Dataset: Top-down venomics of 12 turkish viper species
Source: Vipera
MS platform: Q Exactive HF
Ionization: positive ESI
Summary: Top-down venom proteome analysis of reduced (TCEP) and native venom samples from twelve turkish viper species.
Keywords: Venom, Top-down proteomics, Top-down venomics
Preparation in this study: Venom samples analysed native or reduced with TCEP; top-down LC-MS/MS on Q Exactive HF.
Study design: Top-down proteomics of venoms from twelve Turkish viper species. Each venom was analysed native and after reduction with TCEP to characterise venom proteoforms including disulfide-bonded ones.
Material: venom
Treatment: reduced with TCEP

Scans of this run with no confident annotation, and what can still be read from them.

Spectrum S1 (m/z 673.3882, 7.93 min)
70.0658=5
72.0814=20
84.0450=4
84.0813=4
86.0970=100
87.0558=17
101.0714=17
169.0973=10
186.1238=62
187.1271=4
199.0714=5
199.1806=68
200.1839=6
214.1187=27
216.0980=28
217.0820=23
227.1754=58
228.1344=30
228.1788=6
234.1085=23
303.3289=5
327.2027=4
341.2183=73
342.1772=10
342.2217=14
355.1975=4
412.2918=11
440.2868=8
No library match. No confident formula. Low-mass fragments fit 169.0973 C8H13N2O2+, 101.0714 C4H9N2O+, 87.0558 C3H7N2O+.

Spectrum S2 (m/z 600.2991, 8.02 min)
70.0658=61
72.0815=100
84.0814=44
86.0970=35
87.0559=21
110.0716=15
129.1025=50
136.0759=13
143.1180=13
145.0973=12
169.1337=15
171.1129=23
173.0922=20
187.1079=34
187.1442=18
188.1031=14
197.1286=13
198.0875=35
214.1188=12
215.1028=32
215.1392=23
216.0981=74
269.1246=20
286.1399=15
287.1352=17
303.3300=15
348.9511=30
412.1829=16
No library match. No confident formula. Low-mass fragments fit 173.0922 C7H13N2O3+, 171.1129 C8H15N2O2+, 169.1337 C9H17N2O+, 145.0973 C6H13N2O2+, 143.1180 C7H15N2O+, 136.0759 C8H10NO+, 110.0716 C5H8N3+.

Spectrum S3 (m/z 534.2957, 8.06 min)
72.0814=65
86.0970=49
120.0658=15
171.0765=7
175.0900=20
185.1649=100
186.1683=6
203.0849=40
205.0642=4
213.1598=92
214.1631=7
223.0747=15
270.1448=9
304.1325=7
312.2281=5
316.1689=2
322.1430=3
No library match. No confident formula. Low-mass fragments fit 171.0765 C7H11N2O3+, 120.0658 C4H10NO3+, 86.0970 C5H12N+. Commonly read as 86.0970 (leucine or isoleucine immonium), though other structures fit.
